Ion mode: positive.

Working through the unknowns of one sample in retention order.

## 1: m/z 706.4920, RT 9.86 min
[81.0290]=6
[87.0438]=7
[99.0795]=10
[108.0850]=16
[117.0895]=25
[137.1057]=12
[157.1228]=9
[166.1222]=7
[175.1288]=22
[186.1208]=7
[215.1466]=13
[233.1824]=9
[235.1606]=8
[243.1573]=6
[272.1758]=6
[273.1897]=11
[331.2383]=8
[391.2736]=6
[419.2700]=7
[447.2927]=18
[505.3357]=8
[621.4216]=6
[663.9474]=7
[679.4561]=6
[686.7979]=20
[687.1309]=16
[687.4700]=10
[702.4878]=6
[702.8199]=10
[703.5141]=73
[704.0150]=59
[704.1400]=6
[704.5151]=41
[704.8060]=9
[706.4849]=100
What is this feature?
By mass alone: 166.1222 C10H16NO+, 87.0438 C4H7O2+. No formula scored well. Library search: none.

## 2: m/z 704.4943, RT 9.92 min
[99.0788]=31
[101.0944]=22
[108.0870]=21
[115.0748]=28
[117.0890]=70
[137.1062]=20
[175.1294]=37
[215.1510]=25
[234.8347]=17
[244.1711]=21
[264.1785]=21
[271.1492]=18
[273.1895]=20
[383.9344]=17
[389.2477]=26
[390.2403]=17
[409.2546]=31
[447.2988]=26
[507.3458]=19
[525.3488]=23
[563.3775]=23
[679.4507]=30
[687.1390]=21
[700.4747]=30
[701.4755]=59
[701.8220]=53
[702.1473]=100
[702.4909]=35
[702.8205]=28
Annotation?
By mass alone: 137.1062 C8H13N2+, 115.0748 C6H11O2+. No formula scored well. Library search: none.

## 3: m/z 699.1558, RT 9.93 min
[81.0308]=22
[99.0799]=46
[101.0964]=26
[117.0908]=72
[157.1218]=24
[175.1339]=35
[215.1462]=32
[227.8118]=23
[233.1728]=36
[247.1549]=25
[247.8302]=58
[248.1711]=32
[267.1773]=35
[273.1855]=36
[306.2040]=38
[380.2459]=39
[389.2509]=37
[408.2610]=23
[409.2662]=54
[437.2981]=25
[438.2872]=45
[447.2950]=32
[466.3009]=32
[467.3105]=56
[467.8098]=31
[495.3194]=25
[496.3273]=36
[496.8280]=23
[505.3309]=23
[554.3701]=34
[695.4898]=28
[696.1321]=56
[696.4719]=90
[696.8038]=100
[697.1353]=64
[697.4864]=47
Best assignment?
By mass alone: 157.1218 C9H17O2+, 117.0908 C6H13O2+, 101.0964 C6H13O+. No formula scored well. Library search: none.
